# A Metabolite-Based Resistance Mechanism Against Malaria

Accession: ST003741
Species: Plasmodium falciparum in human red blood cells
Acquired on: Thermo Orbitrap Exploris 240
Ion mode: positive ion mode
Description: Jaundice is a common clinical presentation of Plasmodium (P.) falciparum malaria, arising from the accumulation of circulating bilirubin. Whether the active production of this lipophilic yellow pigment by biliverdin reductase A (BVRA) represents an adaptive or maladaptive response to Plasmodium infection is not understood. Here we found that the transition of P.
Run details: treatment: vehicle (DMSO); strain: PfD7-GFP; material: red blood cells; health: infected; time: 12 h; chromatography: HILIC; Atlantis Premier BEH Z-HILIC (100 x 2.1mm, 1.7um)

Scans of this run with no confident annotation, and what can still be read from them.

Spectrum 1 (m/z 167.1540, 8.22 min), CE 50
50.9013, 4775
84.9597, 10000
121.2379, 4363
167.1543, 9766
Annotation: Tentative composition C10H19N2+. Another ion of the same compound would help confirm this. Some main peaks are unassigned, so the spectrum may be mixed. The spectrum may be mixed.

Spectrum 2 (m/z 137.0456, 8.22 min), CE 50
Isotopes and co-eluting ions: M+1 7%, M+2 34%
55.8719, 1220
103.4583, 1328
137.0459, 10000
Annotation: Ion formula C5H5N4O+; adduct and structure open. A better scan would help confirm this.

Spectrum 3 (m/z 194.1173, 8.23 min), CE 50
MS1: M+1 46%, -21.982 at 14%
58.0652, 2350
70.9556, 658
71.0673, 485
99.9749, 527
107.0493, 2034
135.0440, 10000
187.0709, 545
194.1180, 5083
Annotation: Precursor loses C3H9N to 135.0440. Low-mass fragments fit 107.0493 C7H7O+, 58.0652 C3H8N+.

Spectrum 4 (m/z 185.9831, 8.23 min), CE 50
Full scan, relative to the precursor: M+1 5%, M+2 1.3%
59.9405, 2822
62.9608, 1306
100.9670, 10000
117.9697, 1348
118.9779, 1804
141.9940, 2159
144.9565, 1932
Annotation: Reads as inorganic or metal-containing ion.

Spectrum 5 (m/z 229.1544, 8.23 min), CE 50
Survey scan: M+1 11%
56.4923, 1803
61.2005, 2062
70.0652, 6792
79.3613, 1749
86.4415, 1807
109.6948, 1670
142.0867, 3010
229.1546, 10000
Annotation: Tentative composition C11H21N2O3+.
Peak formulas, by exact mass: 229.1546 C11H21N2O3+ precursor; 142.0867 C7H12NO2+ (loss of C4H9NO); 70.0652 C4H8N+ (loss of C7H13NO3)

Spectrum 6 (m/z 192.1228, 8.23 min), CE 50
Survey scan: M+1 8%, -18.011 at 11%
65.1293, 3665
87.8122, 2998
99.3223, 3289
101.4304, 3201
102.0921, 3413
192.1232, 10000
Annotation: Ion formula C8H18NO4+; adduct and structure open. A better scan would help confirm this.

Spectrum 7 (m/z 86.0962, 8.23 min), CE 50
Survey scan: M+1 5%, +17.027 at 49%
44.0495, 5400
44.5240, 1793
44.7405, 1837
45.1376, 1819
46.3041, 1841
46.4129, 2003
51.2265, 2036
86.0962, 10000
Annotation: Ion formula C5H12N+; adduct and structure open. A better scan would help confirm this.

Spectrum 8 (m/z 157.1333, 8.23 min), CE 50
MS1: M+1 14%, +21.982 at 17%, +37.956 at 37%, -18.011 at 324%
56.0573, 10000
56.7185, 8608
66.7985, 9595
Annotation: Tentative composition C8H17N2O+. Another ion of the same compound would help confirm this. Some main peaks are unassigned, so the spectrum may be mixed.

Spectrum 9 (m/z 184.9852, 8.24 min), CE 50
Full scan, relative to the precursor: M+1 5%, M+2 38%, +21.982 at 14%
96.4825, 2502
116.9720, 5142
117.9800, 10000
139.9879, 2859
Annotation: Reads as inorganic or metal-containing ion. A better scan would help confirm this.

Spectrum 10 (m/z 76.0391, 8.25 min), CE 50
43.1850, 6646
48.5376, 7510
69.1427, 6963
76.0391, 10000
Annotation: Tentative composition C2H6NO2+. A better scan would help confirm this.

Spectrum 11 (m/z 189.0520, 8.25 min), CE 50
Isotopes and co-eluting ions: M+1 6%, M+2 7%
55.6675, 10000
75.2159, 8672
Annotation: Ion formula C6H14KO4+; adduct and structure open. Another ion of the same compound would help confirm this. Some main peaks are unassigned, so the spectrum may be mixed.

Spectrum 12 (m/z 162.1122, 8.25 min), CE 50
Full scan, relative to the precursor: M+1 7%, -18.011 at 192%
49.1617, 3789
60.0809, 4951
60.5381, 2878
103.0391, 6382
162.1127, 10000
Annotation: Ion formula C7H16NO3+; adduct and structure open. A better scan would help confirm this.
Peak formulas, by exact mass: 162.1127 C7H16NO3+ precursor; 103.0391 C4H7O3+ (loss of C3H9N); 60.0809 C3H10N+ (loss of C4H6O3)

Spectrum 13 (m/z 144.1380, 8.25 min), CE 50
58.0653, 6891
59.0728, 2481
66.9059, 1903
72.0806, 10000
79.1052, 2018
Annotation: C8H18NO+; most likely C8H17NO as [M+H]+. No structure assigned. The spectrum may be mixed.
Peak formulas, by exact mass: 72.0806 C4H10N+ (loss of C4H8O); 58.0653 C3H8N+ (loss of C5H10O)

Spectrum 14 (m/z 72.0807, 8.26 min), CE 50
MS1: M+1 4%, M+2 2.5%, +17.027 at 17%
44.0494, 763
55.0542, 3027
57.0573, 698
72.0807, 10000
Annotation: C4H10N+; most likely C4H9N as [M+H]+. No structure assigned.
Structure candidates, most likely first: Pyrrolidine, C1CCNC1 as [M+H]+ 0.21; 1-amino-2-methylpropan-2-ol, CC(C)(O)CN as [M+H-H2O]+ 0.05; something else 0.74
Peak formulas, by exact mass: 72.0807 C4H10N+ precursor; 55.0542 C4H7+ (loss of NH3); 44.0494 C2H6N+ (loss of C2H4)

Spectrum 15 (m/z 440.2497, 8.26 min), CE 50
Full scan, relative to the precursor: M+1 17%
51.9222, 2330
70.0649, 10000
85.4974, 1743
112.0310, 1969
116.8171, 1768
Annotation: C20H34N5O6+; most likely C20H33N5O6 as [M+H]+. No structure assigned. Class: Polypeptides. A better scan would help confirm this.
Structure candidates for C20H33N5O6 [M+H]+, most likely first: CC(C)C(N)C(=O)N1CCCC1C(=O)N1CCCC1C(=O)NC(CCC(N)=O)C(=O)O (in silico) 0.07; CC(C)C(NC(=O)C1CCCN1C(=O)C1CCCN1)C(=O)NC(CCC(N)=O)C(=O)O (in silico) 0.05; something else 0.88
Peak formulas, by exact mass: 70.0649 C4H8N+
